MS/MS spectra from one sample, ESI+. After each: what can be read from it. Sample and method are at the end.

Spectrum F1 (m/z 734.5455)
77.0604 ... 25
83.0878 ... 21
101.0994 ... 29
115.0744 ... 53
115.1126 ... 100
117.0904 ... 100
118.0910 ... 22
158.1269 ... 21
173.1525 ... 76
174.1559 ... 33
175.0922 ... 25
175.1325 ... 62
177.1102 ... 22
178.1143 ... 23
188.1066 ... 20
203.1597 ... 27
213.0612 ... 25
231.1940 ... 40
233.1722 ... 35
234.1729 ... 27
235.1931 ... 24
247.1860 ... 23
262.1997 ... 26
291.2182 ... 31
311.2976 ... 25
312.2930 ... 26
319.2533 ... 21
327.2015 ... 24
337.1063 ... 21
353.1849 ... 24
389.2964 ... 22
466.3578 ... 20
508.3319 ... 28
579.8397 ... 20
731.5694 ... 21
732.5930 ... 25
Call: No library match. No formula scored well. By mass alone: 115.1126 C7H15O+, 77.0604 C3H9O2+. RT 7.7 min.

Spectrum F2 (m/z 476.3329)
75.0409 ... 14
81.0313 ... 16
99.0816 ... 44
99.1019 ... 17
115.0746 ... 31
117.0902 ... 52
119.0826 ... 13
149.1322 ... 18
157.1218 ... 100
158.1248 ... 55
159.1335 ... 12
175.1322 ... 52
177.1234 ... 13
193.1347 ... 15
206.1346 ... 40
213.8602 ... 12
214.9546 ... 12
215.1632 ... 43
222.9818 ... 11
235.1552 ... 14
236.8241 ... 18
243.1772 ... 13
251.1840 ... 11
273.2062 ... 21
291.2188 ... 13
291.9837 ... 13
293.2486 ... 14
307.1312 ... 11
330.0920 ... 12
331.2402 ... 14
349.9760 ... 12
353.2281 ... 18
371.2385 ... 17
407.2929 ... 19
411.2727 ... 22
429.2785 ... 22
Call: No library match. No formula scored well. By mass alone: 149.1322 C11H17+, 99.0816 C6H11O+. RT 7.7 min.

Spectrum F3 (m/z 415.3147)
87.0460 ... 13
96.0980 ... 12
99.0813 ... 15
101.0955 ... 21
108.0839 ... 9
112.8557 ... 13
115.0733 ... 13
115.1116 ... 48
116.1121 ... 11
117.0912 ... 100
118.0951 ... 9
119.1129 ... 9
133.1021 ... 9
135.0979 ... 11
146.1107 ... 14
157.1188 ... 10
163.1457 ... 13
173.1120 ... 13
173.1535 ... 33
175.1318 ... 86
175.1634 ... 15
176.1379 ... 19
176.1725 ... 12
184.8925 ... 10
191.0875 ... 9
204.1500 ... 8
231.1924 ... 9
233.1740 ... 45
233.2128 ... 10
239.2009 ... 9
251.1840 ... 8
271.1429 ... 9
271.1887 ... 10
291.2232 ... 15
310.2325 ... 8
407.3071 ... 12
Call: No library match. No formula scored well. By mass alone: 133.1021 C10H13+, 99.0813 C6H11O+. RT 7.8 min.

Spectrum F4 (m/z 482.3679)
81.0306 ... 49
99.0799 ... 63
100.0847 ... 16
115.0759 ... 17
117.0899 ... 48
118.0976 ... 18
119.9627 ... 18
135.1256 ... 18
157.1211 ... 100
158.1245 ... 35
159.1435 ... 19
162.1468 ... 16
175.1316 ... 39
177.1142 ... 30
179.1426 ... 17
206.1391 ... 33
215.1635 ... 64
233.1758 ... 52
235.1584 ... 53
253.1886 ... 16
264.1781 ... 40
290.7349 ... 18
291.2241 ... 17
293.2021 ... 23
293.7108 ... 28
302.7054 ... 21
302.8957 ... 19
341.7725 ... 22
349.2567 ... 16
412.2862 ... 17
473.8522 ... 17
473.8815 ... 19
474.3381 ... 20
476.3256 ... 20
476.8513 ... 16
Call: Tentative composition C24H52NO8+. This ion alone may not settle the call. RT 7.8 min.
Peaks: 99.0799: C6H11O+; 115.0759: C6H11O2+; 117.0899: C6H13O2+; 157.1211: C9H17O2+; 175.1316: C9H19O3+; 179.1426: C12H19O+; 206.1391: C9H20NO4+; 215.1635: C12H23O3+; 233.1758: C12H25O4+; 264.1781: C12H26NO5+; 349.2567: C18H37O6+

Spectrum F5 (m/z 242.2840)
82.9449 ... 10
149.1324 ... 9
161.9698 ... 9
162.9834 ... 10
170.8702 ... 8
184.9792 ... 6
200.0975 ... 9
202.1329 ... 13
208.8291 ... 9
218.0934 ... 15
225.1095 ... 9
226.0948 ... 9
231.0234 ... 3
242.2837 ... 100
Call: Tentative composition C16H36N+. RT 7.9 min.

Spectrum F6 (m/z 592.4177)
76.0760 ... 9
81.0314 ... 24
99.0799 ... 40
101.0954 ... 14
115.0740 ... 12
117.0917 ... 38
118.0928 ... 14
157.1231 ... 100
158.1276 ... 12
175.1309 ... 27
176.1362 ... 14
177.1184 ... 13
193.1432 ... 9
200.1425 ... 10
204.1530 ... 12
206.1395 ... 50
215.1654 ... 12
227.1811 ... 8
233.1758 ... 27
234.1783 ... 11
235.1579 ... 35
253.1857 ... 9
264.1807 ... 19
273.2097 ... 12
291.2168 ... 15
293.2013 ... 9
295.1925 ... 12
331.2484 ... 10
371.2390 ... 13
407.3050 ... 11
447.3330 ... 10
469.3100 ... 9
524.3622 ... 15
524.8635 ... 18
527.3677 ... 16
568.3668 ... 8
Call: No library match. No formula scored well. By mass alone: 157.1231 C9H17O2+, 76.0760 C3H10NO+. RT 8.5 min.

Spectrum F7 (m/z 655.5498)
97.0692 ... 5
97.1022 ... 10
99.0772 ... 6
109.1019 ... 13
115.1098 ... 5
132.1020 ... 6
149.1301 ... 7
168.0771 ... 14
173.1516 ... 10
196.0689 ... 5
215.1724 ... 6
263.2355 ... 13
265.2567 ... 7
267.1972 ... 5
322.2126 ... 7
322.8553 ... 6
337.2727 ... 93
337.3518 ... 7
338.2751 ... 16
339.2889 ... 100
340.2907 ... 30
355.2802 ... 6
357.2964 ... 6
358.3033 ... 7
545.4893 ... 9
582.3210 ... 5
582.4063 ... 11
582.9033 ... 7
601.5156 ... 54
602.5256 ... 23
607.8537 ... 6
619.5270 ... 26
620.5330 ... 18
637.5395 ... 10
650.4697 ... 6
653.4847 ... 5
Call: Tentative composition C39H75O7+. RT 8.8 min.
Peaks: 97.1022: C7H13+; 109.1019: C8H13+; 263.2355: C18H31O+; 267.1972: C16H27O3+; 337.2727: C21H37O3+; 339.2889: C21H39O3+; 357.2964: C21H41O4+; 545.4893: C36H65O3+; 601.5156: C39H69O4+ (loss of 3 H2O); 619.5270: C39H71O5+ (loss of 2 H2O); 637.5395: C39H73O6+ (loss of H2O)

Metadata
Source: Homo sapiens
MS platform: maXis
Time: week 4
Treatment: common beauty products applied
Clinical group: healthy
Method: C18 positive ESI, maXis Q-TOF
Material: skin swab, Armpit
Study: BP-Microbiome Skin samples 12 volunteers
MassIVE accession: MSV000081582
